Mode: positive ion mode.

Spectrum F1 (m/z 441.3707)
81.070 (2), 95.083 (4), 107.083 (2), 109.100 (4, C8H13+), 121.099 (23), 123.115 (9, C9H15+), 135.116 (3, C10H15+), 137.129 (4), 139.110 (2, C9H15O+), 147.115 (8), 149.129 (7), 151.146 (2), 159.115 (2, C12H15+), 161.130 (3), 163.148 (3, C12H19+), 165.126 (3, C11H17O+), 175.145 (3), 177.162 (4), 189.161 (4), 191.176 (6), 201.160 (3), 203.175 (4), 205.192 (4), 215.177 (2), 217.154 (3), 217.193 (4), 219.171 (2), 219.209 (2), 231.206 (2), 285.253 (10), 303.265 (19, C21H35O+), 304.271 (2), 405.344 (3), 423.356 (57, C30H47O+ (loss of H2O)), 424.357 (13), 441.366 (100)
Assignment: Composition C30H49O2+; not identified further. A better scan would help confirm this. Retention time: 11.2 min.
Possible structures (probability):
Protopanaxatriol, CC(C)=CCCC(C)(O)C1CCC2(C)C1C(O)CC1C3(C)CCC(O)C(C)(C)C3C(O)CC12C as [M+H-2H2O]+ 0.30
Betulinaldehyde, C=C(C)C1CCC2(C=O)CCC3(C)C(CCC4C5(C)CCC(O)C(C)(C)C5CCC43C)C12 as [M+H]+ 0.07
none of these 0.63

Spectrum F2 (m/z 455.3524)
95.083 (5, C7H11+), 109.099 (8), 123.114 (6), 137.131 (5), 147.115 (4, C11H15+), 149.130 (5), 159.113 (4), 167.104 (6, C10H15O2+), 177.161 (6), 181.120 (9, C11H17O2+), 185.129 (4), 187.146 (5, C14H19+), 191.177 (6), 195.134 (9), 203.141 (38, C14H19O+), 203.174 (7), 205.155 (7), 205.192 (14), 213.161 (4), 217.156 (5, C15H21O+), 217.191 (6), 219.136 (5, C14H19O2+), 219.206 (5), 221.148 (4), 223.165 (5), 231.136 (5, C15H19O2+), 231.170 (5), 233.150 (7, C15H21O2+), 233.187 (7, C16H25O+), 237.182 (5, C15H25O2+), 251.196 (28), 419.325 (13), 437.336 (73, C30H45O2+ (loss of H2O)), 438.339 (21), 439.352 (20), 455.348 (100, C30H47O3+ precursor)
Assignment: Best ion formula, uncertain: C30H47O3+. Retention time: 11.2 min.

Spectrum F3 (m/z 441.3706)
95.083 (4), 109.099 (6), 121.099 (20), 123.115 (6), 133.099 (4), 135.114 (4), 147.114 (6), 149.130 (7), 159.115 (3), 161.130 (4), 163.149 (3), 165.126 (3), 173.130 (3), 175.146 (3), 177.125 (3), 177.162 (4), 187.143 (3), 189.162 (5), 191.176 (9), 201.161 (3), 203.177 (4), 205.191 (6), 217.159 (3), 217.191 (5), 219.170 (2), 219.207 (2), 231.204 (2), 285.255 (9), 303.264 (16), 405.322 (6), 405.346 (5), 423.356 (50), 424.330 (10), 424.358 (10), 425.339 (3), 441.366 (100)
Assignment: Neutral losses: H2O to 423.356, 2 H2O to 405.346. Ranked ion formulas (unconfirmed): C25H49N2O4+ (score 0.58, explains 83%); C28H50NaO2+ (score 0.09, explains 90%). If right, neutral C25H48N2O4, [M+H]+. If C25H49N2O4+: fragment formulas: 425.339 C24H45N2O4+, 423.356 C25H47N2O3+, 405.346 C25H45N2O2+, 303.264 C16H35N2O3+, 285.255 C16H33N2O2+, 231.204 C12H27N2O2+, 219.207 C11H27N2O2+, 219.170 C10H23N2O3+, 217.159 C15H21O+, 201.161 C10H21N2O2+, 187.143 C9H19N2O2+, 177.125 C7H17N2O3+, 173.130 C8H17N2O2+, 165.126 C11H17O+, 163.149 C12H19+, 159.115 C12H15+, 135.114 C5H15N2O2+, 123.115 C9H15+, 109.099 C8H13+. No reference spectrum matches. Retention time: 11.2 min.

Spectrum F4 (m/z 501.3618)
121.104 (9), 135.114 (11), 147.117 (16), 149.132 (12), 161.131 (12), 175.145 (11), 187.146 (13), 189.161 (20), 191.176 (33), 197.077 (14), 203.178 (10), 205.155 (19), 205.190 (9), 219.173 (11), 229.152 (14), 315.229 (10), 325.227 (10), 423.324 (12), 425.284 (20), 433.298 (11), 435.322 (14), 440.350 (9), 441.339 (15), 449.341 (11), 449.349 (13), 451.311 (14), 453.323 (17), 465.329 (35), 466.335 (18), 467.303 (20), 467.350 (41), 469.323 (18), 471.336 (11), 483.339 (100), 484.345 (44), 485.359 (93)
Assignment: Best ion formula, uncertain: C31H49O5+. Possibly formed in the source. Much of the strong signal is not assigned to this ion. Retention time: 11.3 min.

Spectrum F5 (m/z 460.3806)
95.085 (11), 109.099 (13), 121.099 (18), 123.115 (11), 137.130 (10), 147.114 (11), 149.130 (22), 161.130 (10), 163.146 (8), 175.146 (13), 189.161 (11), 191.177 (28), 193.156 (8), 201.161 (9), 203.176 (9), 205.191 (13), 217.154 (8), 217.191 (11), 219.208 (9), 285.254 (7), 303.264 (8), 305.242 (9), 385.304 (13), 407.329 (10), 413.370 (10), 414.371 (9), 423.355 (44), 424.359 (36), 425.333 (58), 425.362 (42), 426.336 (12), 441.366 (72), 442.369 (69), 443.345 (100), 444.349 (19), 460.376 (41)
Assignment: Best ion formula, uncertain: C29H50NO3+. Possibly formed in the source. Much of the strong signal is not assigned to this ion. Retention time: 11.3 min.

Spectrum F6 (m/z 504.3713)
88.075 (16, C4H10NO+), 95.085 (14, C7H11+), 107.082 (6), 109.099 (15), 121.099 (8), 135.118 (6, C10H15+), 137.130 (7), 147.043 (12, C9H7O2+), 147.116 (10, C11H15+), 149.129 (13), 161.128 (8), 163.149 (6, C12H19+), 175.145 (10), 177.163 (10), 189.161 (13), 191.177 (9), 201.159 (8), 203.178 (13), 205.155 (7), 205.193 (28), 217.192 (8), 219.207 (11), 299.270 (66, C22H35+), 300.271 (13), 437.332 (10), 441.327 (7), 441.363 (6), 451.339 (16, C27H47O5+ (loss of C3H3N)), 453.327 (9), 455.342 (7), 469.328 (100, C30H45O4+ (loss of H2O + NH3)), 470.327 (19, C29H44NO4+ (loss of CH6O)), 486.361 (11, C30H48NO4+ (loss of H2O)), 487.340 (63, C30H47O5+ (loss of NH3)), 488.341 (8), 488.379 (8)
Assignment: Best ion formula, uncertain: C30H50NO5+. A better scan would help confirm this. Retention time: 11.3 min.

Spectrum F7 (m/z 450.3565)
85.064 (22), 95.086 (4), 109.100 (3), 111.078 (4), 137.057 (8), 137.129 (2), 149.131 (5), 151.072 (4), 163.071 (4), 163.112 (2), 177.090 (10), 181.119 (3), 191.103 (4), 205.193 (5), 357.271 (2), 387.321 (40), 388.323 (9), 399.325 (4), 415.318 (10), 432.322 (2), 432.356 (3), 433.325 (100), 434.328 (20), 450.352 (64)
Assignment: Best ion formula, uncertain: C27H48NO4+. Retention time: 11.3 min.

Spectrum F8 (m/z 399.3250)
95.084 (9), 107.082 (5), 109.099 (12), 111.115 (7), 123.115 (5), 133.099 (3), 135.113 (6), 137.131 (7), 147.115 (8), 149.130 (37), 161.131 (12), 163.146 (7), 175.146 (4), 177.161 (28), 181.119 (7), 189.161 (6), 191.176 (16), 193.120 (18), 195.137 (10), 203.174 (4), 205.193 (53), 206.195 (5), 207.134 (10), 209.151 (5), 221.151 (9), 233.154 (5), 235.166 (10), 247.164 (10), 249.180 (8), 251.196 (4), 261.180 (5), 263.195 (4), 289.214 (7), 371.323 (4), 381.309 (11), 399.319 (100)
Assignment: By mass alone: 111.115 C8H15+. Ranked ion formulas (unconfirmed): C22H43N2O4+ (score 0.08, explains 91%). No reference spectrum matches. Retention time: 11.3 min.

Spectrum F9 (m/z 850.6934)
177.162 (6), 191.177 (3), 193.118 (4), 195.138 (2), 205.192 (23), 206.194 (2), 207.133 (3), 235.165 (3), 289.212 (3), 399.321 (100, C27H43O2+), 400.325 (17), 416.349 (2), 417.331 (72, C27H45O3+), 418.333 (12), 434.357 (37), 435.359 (7)
Assignment: Ion C54H92NO6+, likely [2M+NH4]+ of C27H44O3; structure open. This ion alone may not settle the call. Retention time: 11.3 min.

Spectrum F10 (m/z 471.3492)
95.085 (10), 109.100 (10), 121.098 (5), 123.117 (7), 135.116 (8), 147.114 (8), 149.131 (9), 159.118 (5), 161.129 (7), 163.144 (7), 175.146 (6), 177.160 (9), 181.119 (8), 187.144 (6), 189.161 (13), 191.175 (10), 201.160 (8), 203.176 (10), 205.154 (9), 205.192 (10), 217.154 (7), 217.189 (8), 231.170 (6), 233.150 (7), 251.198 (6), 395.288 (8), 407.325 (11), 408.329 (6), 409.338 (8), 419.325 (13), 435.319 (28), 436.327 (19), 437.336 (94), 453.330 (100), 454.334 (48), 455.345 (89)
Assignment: Composition C30H47O4+; not identified further. A better scan would help confirm this. Much of the strong signal is not assigned to this ion. Retention time: 11.3 min.

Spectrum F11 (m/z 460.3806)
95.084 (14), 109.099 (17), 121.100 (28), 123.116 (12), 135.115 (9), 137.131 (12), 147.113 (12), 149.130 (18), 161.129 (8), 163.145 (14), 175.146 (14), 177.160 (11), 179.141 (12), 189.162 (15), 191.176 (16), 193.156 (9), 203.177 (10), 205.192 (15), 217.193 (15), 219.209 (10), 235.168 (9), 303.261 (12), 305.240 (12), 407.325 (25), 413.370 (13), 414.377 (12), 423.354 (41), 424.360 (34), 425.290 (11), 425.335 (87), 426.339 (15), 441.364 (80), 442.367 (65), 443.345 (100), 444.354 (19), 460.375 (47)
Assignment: Neutral losses: H2O to 442.367, 2 H2O to 424.360, CH2O2 to 414.377. Formula: undetermined. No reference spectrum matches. Retention time: 11.4 min.

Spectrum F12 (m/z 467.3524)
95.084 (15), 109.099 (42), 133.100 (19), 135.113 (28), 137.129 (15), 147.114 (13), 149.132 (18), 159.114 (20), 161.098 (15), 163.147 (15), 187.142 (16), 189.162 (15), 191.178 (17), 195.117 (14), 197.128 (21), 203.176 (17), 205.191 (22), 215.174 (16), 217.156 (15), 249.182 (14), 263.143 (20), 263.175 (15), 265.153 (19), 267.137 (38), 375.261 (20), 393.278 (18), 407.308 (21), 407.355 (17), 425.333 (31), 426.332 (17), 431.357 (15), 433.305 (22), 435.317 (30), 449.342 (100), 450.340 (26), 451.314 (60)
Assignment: Neutral losses: H2O to 449.342. Ranked ion formulas (unconfirmed): C26H47N2O5+ (score 0.13, explains 81%). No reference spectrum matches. Retention time: 11.4 min.

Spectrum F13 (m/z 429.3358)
95.083 (3, C7H11+), 109.100 (4, C8H13+), 111.114 (1), 121.097 (2), 123.115 (2, C9H15+), 133.101 (3), 135.113 (1), 137.092 (1), 137.130 (1), 147.114 (1), 149.131 (2), 159.114 (1), 161.128 (4), 163.146 (2), 165.125 (1), 175.147 (1, C13H19+), 177.161 (4), 189.159 (2), 191.175 (5), 201.162 (1, C15H21+), 203.178 (3), 205.119 (1), 205.192 (4), 207.134 (2), 217.189 (1), 219.135 (1, C14H19O2+), 221.145 (2), 369.306 (1), 393.328 (3), 395.285 (2), 395.324 (2), 397.297 (1), 411.320 (23, C28H43O2+ (loss of H2O)), 412.322 (5), 413.299 (11), 429.330 (100)
Assignment: Ion C28H45O3+, likely [M+H]+ of C28H44O3; structure open. Retention time: 11.4 min.

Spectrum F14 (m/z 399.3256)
95.083 (3), 107.084 (3), 109.099 (5, C8H13+), 121.099 (5), 123.114 (4), 135.115 (3), 137.130 (3), 147.114 (4), 149.130 (100), 150.133 (8), 153.089 (3), 161.130 (34), 162.133 (3), 163.109 (2), 163.146 (7, C12H19+), 167.104 (10), 175.146 (9, C13H19+), 177.161 (3), 181.119 (11), 189.162 (4), 195.133 (6), 203.176 (3), 215.175 (4), 223.166 (2), 233.186 (6), 237.181 (7), 249.181 (3), 251.197 (17, C16H27O2+), 381.311 (5, C27H41O+ (loss of H2O)), 399.320 (39)
Assignment: Ion C27H43O2+, likely [M+H]+ of C27H42O2; structure open. A better scan would help confirm this. Retention time: 11.5 min.
Possible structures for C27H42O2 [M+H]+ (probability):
CC1(C)CCC23CCC4(C)C(CCC5C6(C)CCC(=O)C6CCC54C)C2C1OC3 0.05
C=C(C)C(=O)C(=O)CC(C)C1CCC2C3CCC4CCCCC4(C)C3CCC12C 0.03
CC1C(=O)CCC2C1(C)CCC1C2(C)CCC2(C)CC(C)(C=CC=O)CCC12C 0.03
none of these 0.89

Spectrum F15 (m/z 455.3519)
95.085 (3, C7H11+), 107.085 (3, C8H11+), 109.100 (4, C8H13+), 121.100 (6), 123.113 (3), 133.101 (3), 135.114 (3), 137.131 (3), 147.115 (3, C11H15+), 149.131 (5), 159.119 (2), 161.131 (5), 163.146 (3, C12H19+), 175.144 (5), 177.162 (3), 189.162 (7), 191.177 (5), 203.176 (5), 205.155 (4), 205.191 (5), 217.193 (3), 219.169 (3), 221.151 (2, C14H21O2+), 231.170 (3), 233.152 (3, C15H21O2+), 313.251 (2, C22H33O+), 397.303 (4), 409.339 (2), 419.324 (5), 421.336 (4), 427.351 (3, C29H47O2+ (loss of CO)), 437.335 (42, C30H45O2+ (loss of H2O)), 438.338 (11), 439.320 (8, C29H43O3+ (loss of CH4)), 439.337 (8), 455.346 (100, C30H47O3+ precursor)
Assignment: Composition C30H47O3+; not identified further. A better scan would help confirm this. Retention time: 11.5 min.
Possible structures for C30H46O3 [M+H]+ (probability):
Betulonic acid, C=C(C)C1CCC2(C(=O)O)CCC3(C)C(CCC4C5(C)CCC(=O)C(C)(C)C5CCC43C)C12 0.18
none of these 0.82

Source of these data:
Species: Euphorbia platyclada
Mass spectrometer: Maxis II q-TOF
Study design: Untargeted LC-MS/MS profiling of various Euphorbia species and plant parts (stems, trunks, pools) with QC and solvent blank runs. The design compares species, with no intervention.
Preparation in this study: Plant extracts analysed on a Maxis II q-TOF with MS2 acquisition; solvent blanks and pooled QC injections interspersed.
Data set: Various plant parts
